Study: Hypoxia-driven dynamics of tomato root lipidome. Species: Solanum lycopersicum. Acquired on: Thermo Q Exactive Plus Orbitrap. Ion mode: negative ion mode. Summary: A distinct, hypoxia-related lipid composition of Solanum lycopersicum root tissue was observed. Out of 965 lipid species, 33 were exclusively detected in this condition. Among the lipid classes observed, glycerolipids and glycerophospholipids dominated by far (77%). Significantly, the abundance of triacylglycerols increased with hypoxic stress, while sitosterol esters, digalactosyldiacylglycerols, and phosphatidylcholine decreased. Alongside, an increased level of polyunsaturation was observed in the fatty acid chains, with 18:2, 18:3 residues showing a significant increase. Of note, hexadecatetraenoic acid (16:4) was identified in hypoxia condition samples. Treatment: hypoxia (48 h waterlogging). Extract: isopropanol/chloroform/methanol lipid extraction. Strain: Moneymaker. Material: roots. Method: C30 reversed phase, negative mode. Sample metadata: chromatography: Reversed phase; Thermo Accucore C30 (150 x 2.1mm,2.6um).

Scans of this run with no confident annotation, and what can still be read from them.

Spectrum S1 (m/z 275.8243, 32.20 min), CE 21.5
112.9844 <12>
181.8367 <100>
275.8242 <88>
Likely inorganic or metal-containing ion. A better scan would help confirm this. (p = 0.78)

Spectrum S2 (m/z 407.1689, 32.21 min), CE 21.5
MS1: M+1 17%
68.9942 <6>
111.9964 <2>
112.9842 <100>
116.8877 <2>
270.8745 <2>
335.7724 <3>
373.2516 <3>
The ion is C19H26F3O6-. Another ion of the same compound would help confirm this.

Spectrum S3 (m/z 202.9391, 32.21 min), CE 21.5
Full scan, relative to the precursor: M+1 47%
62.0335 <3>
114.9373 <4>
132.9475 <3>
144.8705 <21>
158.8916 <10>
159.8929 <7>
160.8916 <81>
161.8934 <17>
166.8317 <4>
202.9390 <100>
Likely inorganic or metal-containing ion. (p = 0.80)

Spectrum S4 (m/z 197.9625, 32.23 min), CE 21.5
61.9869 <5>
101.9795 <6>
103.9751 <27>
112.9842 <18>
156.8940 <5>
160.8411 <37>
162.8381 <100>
Likely inorganic or metal-containing ion. (p = 0.80) The spectrum may be mixed.

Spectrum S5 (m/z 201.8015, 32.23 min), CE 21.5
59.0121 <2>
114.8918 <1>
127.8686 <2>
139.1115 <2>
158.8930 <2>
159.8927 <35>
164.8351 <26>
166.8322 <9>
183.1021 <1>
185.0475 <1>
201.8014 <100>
Likely inorganic or metal-containing ion. (p = 0.80)

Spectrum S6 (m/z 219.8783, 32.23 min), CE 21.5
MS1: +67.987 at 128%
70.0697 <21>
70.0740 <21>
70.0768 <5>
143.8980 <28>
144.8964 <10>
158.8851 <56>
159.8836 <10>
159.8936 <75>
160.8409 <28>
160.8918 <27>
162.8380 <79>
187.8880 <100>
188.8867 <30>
Likely inorganic or metal-containing ion. (p = 0.80)

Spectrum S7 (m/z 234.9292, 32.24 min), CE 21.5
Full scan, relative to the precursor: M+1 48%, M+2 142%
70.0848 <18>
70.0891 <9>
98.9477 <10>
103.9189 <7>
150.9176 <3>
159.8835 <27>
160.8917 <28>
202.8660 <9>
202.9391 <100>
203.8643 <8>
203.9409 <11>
Likely inorganic or metal-containing ion. (p = 0.80)

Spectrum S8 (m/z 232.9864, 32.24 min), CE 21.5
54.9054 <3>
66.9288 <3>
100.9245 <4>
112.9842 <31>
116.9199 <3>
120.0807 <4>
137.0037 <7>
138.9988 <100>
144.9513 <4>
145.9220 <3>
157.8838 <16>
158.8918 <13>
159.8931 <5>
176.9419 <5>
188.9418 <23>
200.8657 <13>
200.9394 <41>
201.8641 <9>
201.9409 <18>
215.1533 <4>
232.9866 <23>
Likely inorganic or metal-containing ion. (p = 0.80) The spectrum may be mixed.
